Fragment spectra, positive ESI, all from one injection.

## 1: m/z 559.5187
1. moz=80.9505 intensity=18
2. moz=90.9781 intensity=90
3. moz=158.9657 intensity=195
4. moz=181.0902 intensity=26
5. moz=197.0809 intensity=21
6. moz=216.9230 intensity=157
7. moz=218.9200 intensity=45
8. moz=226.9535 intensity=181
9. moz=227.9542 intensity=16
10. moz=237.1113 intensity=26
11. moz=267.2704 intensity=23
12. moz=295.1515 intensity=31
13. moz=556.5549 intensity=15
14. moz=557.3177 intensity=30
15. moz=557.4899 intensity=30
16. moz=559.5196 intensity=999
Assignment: Reads as inorganic or metal-containing ion. Estimated probability 0.80. Retention time: 11.2 min.

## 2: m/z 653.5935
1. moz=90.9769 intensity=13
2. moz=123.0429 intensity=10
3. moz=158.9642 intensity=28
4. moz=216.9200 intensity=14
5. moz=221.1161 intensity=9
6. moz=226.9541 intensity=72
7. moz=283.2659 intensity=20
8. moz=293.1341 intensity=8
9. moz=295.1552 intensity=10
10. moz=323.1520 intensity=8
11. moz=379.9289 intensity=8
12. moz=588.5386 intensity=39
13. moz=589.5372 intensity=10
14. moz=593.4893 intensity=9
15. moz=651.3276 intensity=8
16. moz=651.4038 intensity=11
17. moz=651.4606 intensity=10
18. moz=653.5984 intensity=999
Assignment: Reads as inorganic or metal-containing ion. This scan alone may not settle the call. Estimated probability 0.78. Retention time: 11.3 min.

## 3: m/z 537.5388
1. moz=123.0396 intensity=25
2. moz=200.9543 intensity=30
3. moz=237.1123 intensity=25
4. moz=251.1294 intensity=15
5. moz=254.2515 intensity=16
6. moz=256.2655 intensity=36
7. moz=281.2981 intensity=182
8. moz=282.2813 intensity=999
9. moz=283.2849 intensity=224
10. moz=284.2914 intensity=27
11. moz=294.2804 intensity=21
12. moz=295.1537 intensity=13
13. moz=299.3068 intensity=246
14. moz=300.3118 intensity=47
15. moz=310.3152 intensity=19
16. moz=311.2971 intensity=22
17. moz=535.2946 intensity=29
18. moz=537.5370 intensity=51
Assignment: Tentatively N-[2-(hexadecanoylamino)ethyl]hexadecanamide, CCCCCCCCCCCCCCCC(=O)NCCNC(=O)CCCCCCCCCCCCCCC or a related isomer (C34H68N2O2, [M+H]+). Likely class: Fatty Acyls. Estimated probability 0.67. Retention time: 11.4 min.
Peaks:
281.2981 C18H37N2+
282.2813 C18H36NO+
299.3068 C18H39N2O+
537.5370 C34H69N2O2+ precursor
Candidates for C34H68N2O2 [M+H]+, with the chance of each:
67% N-[2-(hexadecanoylamino)ethyl]hexadecanamide, CCCCCCCCCCCCCCCC(=O)NCCNC(=O)CCCCCCCCCCCCCCC
33% other

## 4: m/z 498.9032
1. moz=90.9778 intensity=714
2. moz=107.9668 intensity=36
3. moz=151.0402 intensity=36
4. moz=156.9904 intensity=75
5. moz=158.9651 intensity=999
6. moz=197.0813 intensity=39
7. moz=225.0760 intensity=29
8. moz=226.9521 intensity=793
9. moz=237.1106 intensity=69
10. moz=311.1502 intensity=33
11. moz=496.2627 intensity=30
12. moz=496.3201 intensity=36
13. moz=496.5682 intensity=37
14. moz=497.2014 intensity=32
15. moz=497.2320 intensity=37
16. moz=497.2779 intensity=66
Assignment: Reads as salt cluster ion (C7H3O10F6Na6+). Estimated probability 0.96. Retention time: 11.5 min.

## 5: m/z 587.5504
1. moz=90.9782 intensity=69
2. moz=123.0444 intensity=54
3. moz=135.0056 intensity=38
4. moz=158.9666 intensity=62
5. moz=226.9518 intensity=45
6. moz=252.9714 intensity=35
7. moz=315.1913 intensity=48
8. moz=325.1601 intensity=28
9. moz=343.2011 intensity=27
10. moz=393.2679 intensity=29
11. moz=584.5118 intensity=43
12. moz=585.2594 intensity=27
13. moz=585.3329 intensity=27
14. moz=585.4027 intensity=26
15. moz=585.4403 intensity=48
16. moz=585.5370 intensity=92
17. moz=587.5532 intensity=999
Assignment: Reads as inorganic or metal-containing ion. This scan alone may not settle the call. Estimated probability 0.78. Retention time: 11.7 min.

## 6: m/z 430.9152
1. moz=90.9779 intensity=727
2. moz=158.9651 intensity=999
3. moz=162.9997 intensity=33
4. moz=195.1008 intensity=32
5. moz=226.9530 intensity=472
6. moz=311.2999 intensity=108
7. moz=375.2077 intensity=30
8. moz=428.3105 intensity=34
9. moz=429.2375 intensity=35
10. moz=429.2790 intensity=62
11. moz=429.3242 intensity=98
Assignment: Reads as salt cluster ion (C6H6O12Na7+). Estimated probability 0.84. Retention time: 11.8 min.

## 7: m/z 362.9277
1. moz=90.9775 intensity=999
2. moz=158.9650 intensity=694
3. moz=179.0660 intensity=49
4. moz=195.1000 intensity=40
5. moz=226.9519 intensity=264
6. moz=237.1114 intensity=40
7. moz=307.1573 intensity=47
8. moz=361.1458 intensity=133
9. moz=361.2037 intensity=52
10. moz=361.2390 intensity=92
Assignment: Reads as inorganic or metal-containing ion. Estimated probability 0.80. Retention time: 11.8 min.

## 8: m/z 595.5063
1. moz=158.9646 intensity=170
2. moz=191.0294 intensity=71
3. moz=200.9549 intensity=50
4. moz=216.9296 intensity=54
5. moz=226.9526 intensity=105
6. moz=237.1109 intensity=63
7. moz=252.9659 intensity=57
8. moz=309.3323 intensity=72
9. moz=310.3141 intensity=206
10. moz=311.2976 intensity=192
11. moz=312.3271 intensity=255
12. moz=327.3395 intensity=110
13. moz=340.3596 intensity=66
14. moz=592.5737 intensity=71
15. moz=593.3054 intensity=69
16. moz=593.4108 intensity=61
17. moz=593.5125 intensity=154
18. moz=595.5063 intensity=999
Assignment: Candidate ion formulas, none certain: C35H67N2O5+ (40% of fragment height). Retention time: 11.8 min.

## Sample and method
Species: Mus musculus
Instrument: maXis
Material: feces
Method: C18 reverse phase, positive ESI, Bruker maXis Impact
Time: day 10
Health: healthy
Sex: female
Treatment: Salmonella infection
Extract: 50% methanol
Data set: SEED - Mouse Fecal Samples
Tags: mouse, fecal, CMI, SEED
Repository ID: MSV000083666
